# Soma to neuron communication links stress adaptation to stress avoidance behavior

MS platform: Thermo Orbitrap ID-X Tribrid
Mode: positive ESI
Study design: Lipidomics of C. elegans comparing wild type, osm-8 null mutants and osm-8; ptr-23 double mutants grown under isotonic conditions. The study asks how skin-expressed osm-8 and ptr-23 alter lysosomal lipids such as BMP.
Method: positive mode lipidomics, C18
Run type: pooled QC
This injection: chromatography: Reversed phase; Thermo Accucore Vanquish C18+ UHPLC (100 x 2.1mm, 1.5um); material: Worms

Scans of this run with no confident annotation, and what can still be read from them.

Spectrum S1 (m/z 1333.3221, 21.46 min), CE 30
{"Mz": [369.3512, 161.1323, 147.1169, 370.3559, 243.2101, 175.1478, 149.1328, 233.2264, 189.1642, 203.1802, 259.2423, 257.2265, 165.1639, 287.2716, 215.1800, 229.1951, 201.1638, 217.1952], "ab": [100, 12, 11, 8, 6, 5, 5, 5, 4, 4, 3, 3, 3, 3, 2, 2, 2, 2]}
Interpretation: Small ions: 161.1323 C12H17+, 147.1169 C11H15+. Formula: undetermined. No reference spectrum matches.

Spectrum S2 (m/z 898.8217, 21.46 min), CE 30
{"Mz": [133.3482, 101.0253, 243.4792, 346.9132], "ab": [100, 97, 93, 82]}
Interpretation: Best ion formula, uncertain: C58H108NO5+. Another ion of the same compound would help confirm this.

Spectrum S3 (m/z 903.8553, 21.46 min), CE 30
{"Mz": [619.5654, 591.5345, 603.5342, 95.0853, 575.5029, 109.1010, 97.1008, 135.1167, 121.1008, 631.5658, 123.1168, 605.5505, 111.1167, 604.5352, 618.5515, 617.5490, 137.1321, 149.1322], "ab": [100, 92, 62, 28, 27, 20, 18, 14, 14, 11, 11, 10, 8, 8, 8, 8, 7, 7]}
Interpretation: Best ion formula, uncertain: C58H112NO5+. The spectrum may be mixed.
